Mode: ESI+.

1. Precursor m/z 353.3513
{353.352, 100} C22H45N2O+ precursor / {86.096, 63} C5H12N+ / {103.122, 3} C5H15N2+
Assignment: Ion formula C22H45N2O+; adduct and structure open. Confidence 0.97. RT = 11.8 min

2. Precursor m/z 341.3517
{341.352, 100} C21H45N2O+ precursor / {86.096, 59} C5H12N+ / {324.325, 5} C21H42NO+
Assignment: C21H45N2O+; most likely C21H44N2O as [M+H]+. No structure assigned. Class: Fatty Acyls. Confidence 0.98. RT = 11.9 min.
Candidates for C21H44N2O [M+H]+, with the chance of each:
  11% N-(5-aminopentyl)hexadecanamide, CCCCCCCCCCCCCCCC(=O)NCCCCCN (in silico)
  89% other

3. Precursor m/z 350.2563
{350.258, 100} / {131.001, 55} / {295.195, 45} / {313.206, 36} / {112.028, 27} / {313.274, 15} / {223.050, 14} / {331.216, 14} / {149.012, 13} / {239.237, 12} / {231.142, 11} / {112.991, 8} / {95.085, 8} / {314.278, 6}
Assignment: Fragments with one fitting formula: 95.085 C7H11+. RT = 14.7 min

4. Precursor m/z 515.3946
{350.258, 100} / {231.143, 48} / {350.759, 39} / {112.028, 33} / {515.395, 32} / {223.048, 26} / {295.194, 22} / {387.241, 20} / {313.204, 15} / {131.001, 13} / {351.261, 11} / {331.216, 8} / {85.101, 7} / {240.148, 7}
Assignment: Fragments with one fitting formula: 85.101 C6H13+. RT = 14.7 min

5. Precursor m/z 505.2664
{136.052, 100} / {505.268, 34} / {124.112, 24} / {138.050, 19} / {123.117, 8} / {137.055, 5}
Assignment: Fragments with one fitting formula: 124.112 C8H14N+, 123.117 C9H15+. RT = 14.9 min

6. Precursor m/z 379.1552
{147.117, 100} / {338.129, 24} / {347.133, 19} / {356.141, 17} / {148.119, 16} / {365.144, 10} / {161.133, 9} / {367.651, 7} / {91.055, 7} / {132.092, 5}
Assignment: Fragments with one fitting formula: 147.117 C11H15+, 91.055 C7H7+. RT = 15.8 min

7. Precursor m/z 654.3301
{637.303, 100} C33H51O8P2+ / {581.241, 43} C29H43O8P2+ / {393.086, 40} C15H23O8P2+ / {638.307, 35} / {337.023, 27} C11H15O8P2+ / {525.181, 21} C25H35O8P2+ / {582.247, 12} / {147.117, 10} C11H15+ / {526.184, 7} / {639.307, 7} / {469.118, 7} C21H27O8P2+ / {394.091, 6} / {239.046, 5} C11H12O4P+
Assignment: Tentative composition C33H54NO8P2+. The call may need more than this one scan. Confidence 0.61. RT = 15.8 min.
Candidates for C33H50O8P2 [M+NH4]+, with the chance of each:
  30% CC(C)(C)c1ccc(OP2(=O)OCC3(CO2)COP(=O)(Oc2ccc(C(C)(C)C)cc2C(C)(C)C)OC3)c(C(C)(C)C)c1
  70% other

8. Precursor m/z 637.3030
{637.305, 100} C33H51O8P2+ precursor / {337.023, 79} C11H15O8P2+ / {393.086, 64} C15H23O8P2+ / {581.242, 36} C29H43O8P2+ / {525.180, 27} C25H35O8P2+ / {147.116, 18} C11H15+ / {582.246, 12} / {239.046, 12} C11H12O4P+ / {469.117, 11} C21H27O8P2+ / {394.089, 10} / {338.026, 9} / {526.183, 7} / {83.049, 5} C5H7O+ / {295.109, 4} C15H20O4P+
Assignment: Tentative composition C33H51O8P2+. Confidence 0.58. RT = 15.8 min.
Candidates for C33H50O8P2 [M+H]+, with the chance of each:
  47% CC(C)(C)c1ccc(OP2(=O)OCC3(CO2)COP(=O)(Oc2ccc(C(C)(C)C)cc2C(C)(C)C)OC3)c(C(C)(C)C)c1
  53% other

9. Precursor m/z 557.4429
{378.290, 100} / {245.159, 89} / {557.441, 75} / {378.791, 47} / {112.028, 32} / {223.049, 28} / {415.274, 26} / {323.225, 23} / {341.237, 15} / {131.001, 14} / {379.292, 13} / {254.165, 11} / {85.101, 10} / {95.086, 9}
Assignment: Fragments with one fitting formula: 95.086 C7H11+, 85.101 C6H13+. RT = 16.3 min

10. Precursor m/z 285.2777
{285.278, 100} C18H37O2+ precursor / {89.059, 13} / {103.075, 12} C5H11O2+ / {85.101, 10} C6H13+ / {71.085, 9} C5H11+ / {95.085, 8} C7H11+ / {83.085, 8} C6H11+ / {135.116, 6} C10H15+ / {173.154, 5} C10H21O2+ / {81.070, 5} C6H9+ / {117.091, 4} C6H13O2+ / {97.101, 4} C7H13+ / {93.069, 4} C7H9+ / {69.069, 3} C5H9+
Assignment: Tentatively stearic acid, CCCCCCCCCCCCCCCCCC(=O)O or a related isomer (C18H36O2, [M+H]+). Confidence 0.55. RT = 17.4 min.
Candidates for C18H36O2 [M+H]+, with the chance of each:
  55% stearic acid, CCCCCCCCCCCCCCCCCC(=O)O
  3% 7,15-dimethylhexadecanoic acid, CC(C)CCCCCCCC(C)CCCCCC(=O)O
  3% 10,15-dimethylhexadecanoic acid, CC(C)CCCCC(C)CCCCCCCCC(=O)O
  39% other

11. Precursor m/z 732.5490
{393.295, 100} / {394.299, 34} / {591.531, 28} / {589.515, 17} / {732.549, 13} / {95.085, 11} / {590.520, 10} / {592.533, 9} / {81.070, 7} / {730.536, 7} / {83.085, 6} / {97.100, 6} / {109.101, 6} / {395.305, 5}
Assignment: Tentative composition C40H79NO8P+. RT = 17.9 min

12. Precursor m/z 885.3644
{119.085, 100} C9H11+ / {885.365, 84} C53H59O8P2+ precursor / {91.054, 17} C7H7+ / {689.240, 9} C38H43O8P2+ / {377.054, 8} C14H19O8P2+ / {807.317, 8} C47H53O8P2+ / {120.089, 7} / {767.289, 7} / {649.213, 6} C42H34O5P+ / {455.103, 5} / {690.245, 5} / {495.134, 5} C30H24O5P+ / {571.167, 4} C36H28O5P+
Assignment: [M+H]+ of C53H58O8P2; best candidate, uncertain: CC(C)(c1ccccc1)c1ccc(OP2(=O)OCC3(CO2)COP(=O)(Oc2ccc(C(C)(C)c4ccccc4)cc2C(C)(C)c2ccccc2)OC3)c(C(C)(C)c2ccccc2)c1. This scan alone may not settle the call. Confidence 0.52. RT = 18.0 min.
Candidates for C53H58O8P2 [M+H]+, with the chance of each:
  52% CC(C)(c1ccccc1)c1ccc(OP2(=O)OCC3(CO2)COP(=O)(Oc2ccc(C(C)(C)c4ccccc4)cc2C(C)(C)c2ccccc2)OC3)c(C(C)(C)c2ccccc2)c1
  48% other

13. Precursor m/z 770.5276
{120.966, 100} / {164.008, 90} C2H8NNaO4P+ / {359.291, 54} C22H40NaO2+ / {455.253, 47} C22H41NaO6P+ / {415.222, 28} / {607.531, 26} / {145.997, 25} C2H6NNaO3P+ / {95.085, 20} C7H11+ / {176.992, 18} C3H7NaO5P+ / {353.305, 17} C22H41O3+ / {629.516, 17} / {319.262, 16} C21H35O2+ / {727.490, 16} / {109.101, 14} C8H13+
Assignment: Tentative composition C40H78NNaO9P+. Confidence 0.66. RT = 18.9 min

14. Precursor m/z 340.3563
{340.357, 100} C22H46NO+ precursor / {88.076, 17} C4H10NO+ / {102.092, 10} C5H12NO+ / {116.107, 3} C6H14NO+ / {74.061, 3} C3H8NO+ / {130.122, 2} C7H16NO+ / {83.085, 2} C6H11+
Assignment: Tentatively Docosanamide, CCCCCCCCCCCCCCCCCCCCCC(N)=O or a related isomer (C22H45NO, [M+H]+). Confidence 0.69. RT = 19.1 min.
Candidates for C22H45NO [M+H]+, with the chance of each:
  69% Docosanamide, CCCCCCCCCCCCCCCCCCCCCC(N)=O
  3% amylamine-C17:0, CCCCCCCCCCCCCCCCC(=O)NCCCCC
  28% other

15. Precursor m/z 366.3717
{366.374, 100} C24H48NO+ precursor / {349.347, 19} C24H45O+ / {83.086, 15} C6H11+ / {97.101, 13} C7H13+ / {95.085, 13} C7H11+ / {107.085, 9} C8H11+ / {97.065, 7} C6H9O+ / {331.338, 7} / {350.349, 7} / {100.076, 7} C5H10NO+ / {69.070, 7} C5H9+ / {111.118, 7} C8H15+ / {81.070, 6} C6H9+ / {85.101, 6} C6H13+
Assignment: C24H48NO+; most likely C24H47NO as [M+H]+. No structure assigned. Confidence 0.92. RT = 19.2 min

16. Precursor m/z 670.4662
{119.086, 100} C9H11+ / {653.445, 17} / {120.089, 10} / {654.448, 8} / {129.055, 4} C6H9O3+
Assignment: Tentative composition C40H64NO7+. Confidence 0.77. RT = 19.5 min

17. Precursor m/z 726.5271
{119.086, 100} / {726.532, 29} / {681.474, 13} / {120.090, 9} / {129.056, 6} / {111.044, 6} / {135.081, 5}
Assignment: Fragments with one fitting formula: 135.081 C9H11O+, 111.044 C6H7O2+. RT = 20.3 min

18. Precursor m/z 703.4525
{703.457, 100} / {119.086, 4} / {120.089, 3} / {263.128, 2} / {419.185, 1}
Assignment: Tentative composition C42H64NaO7+. This scan alone may not settle the call. RT = 20.3 min

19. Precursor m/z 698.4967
{119.086, 100} C9H11+ / {681.474, 23} / {682.478, 12} C42H66O7+• / {120.089, 11}
Assignment: C42H68NO7+; most likely C42H64O7 as [M+NH4]+. No structure assigned. Confidence 0.72. RT = 20.3 min.
Candidates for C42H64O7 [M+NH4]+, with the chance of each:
  33% CCCCCCCCCCCCCCCCCC(=O)OCC(O)C1OC(c2ccc(C)c(C)c2)OC2COC(c3ccc(C)c(C)c3)OC21
  67% other

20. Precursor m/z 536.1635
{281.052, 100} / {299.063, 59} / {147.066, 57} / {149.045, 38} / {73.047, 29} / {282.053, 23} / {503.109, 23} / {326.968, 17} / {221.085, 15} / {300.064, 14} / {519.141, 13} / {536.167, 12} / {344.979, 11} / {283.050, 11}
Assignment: Fragments with one fitting formula: 149.045 C6H5N4O+, 147.066 C7H7N4+. RT = 20.8 min

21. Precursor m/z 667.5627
{115.087, 100} C5H11N2O+ / {667.565, 35} C39H75N2O6+ precursor / {116.071, 23} C5H10NO2+ / {70.065, 20} C4H8N+ / {665.586, 16} / {352.285, 11} C21H38NO3+ / {133.097, 8} C5H13N2O2+ / {116.089, 7} / {351.302, 6} / {237.221, 5} C16H29O+ / {369.315, 4} / {333.292, 4}
Assignment: C39H75N2O6+; most likely C39H74N2O6 as [M+H]+. No structure assigned. Confidence 0.88. RT = 22.0 min.
Candidates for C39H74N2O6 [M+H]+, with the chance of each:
  11% CCCCCCC=CCCCCCCCC(O)CC(=O)OC(CCCCCCCCCCCCC)CC(=O)NC(CCCN)C(=O)O (in silico)
  89% other

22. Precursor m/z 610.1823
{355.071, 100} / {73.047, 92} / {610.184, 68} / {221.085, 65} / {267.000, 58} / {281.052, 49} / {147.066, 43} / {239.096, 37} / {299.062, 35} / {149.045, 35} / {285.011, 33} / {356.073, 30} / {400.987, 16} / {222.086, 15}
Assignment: Fragments with one fitting formula: 149.045 C6H5N4O+, 147.066 C7H7N4+. RT = 22.6 min

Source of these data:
Species: Burkholderia
Acquired on: impact
Extract: ethyl acetate
Strain: Burkholderia multivorans CF-2
Time: 48 h
Medium: LB
Study: Burkholderia trimethoprim LB
Tags: Burkholderia, Trimethoprim
